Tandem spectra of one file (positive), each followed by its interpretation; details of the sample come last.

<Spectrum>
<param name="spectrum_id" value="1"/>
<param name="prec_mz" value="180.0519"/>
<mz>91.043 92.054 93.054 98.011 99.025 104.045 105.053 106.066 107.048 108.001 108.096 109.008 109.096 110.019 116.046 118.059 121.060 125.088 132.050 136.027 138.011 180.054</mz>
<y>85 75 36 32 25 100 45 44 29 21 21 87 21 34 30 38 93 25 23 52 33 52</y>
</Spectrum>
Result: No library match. No confident formula. Small ions: 106.066 C7H8N+. RT 12.4 min.

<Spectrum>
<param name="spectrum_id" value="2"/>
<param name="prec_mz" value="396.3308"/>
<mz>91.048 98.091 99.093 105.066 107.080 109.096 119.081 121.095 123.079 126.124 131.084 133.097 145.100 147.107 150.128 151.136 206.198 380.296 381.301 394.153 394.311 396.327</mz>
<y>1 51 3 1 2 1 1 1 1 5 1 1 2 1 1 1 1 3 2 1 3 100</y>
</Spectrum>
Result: Ion formula probably C27H42NO+. A better scan would help confirm this. RT 12.9 min.

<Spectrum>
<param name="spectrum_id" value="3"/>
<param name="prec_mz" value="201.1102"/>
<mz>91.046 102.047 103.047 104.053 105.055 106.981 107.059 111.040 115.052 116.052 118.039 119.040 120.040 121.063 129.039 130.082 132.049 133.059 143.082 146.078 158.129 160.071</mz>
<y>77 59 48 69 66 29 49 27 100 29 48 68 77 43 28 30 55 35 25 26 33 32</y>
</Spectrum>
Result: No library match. No confident formula. Small ions: 105.055 C4H9O3+. RT 11.9 min.

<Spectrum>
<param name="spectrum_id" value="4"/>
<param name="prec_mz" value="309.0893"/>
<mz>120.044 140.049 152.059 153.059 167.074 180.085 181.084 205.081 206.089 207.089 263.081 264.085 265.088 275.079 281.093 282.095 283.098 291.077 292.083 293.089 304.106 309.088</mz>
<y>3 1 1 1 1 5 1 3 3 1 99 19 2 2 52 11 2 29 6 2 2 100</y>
<ann>"" "" "" "" "" "" "" "" "" "" "C16H11N2O2+ (loss of CH2O2)" "" "" "" "C16H13N2O3+ (loss of CO)" "" "" "C17H11N2O3+ (loss of H2O)" "" "" "" "C17H13N2O4+ precursor"</ann>
</Spectrum>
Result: Likely Flazin, O=C(O)c1cc2c([nH]c3ccccc32)c(-c2ccc(CO)o2)n1 (C17H12N2O4, [M+H]+). Class: Harmala alkaloids. RT 12.0 min.
Candidates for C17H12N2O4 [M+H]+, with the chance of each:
  Flazin, O=C(O)c1cc2c([nH]c3ccccc32)c(-c2ccc(CO)o2)n1 78%
  other 22%

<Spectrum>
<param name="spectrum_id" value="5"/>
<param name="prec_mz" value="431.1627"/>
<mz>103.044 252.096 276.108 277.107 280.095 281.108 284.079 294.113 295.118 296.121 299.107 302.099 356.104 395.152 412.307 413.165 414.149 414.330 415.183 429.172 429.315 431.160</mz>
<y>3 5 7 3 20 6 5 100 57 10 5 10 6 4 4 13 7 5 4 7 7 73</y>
<ann>"" "" "" "" "C17H14NO3+" "C20H13N2+" "" "C18H16NO3+" "" "" "C21H15O2+" "C23H12N+" "" "" "" "" "" "" "" "" "" "C25H23N2O5+ precursor"</ann>
</Spectrum>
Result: Ion formula probably C25H23N2O5+. RT 11.8 min.

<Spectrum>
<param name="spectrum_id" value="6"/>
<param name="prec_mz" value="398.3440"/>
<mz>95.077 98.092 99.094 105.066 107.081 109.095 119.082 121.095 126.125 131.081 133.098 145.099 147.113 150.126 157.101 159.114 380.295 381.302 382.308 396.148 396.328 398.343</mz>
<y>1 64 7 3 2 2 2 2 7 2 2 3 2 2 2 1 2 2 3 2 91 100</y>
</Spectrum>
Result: The ion is C27H44NO+. RT 13.0 min.

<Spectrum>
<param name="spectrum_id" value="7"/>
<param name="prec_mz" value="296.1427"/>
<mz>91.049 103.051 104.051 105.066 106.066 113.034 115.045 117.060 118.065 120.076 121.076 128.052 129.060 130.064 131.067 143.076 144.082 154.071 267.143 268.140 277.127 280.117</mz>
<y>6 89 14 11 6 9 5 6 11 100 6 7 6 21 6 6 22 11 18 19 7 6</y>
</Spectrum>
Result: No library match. No confident formula. Small ions: 118.065 C8H8N+, 113.034 C4H5N2O2+. RT 12.1 min.

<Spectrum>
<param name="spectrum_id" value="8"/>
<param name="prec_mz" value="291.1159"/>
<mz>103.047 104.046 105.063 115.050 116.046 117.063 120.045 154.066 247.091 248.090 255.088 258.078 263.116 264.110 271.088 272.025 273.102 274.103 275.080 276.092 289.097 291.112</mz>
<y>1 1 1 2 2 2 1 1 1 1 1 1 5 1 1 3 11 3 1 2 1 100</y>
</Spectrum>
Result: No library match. Ranked ion formulas (unconfirmed): C18H15N2O2+, score 0.32. RT 12.9 min.

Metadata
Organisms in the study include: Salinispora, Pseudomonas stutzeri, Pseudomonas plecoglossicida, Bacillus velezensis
Acquired on: micrOTOF-Q II
Preparation in this study: Cultivation in A1 liquid medium, ethyl acetate extraction, LC-MS on micrOTOF-Q II.
Study design: Marine bacterial isolates were grown in A1 liquid medium and extracted with ethyl acetate for molecular networking. The runs cover different isolates plus a medium control.
This injection: material: culture extract; extract: ethyl acetate; medium: A1 liquid medium
Project: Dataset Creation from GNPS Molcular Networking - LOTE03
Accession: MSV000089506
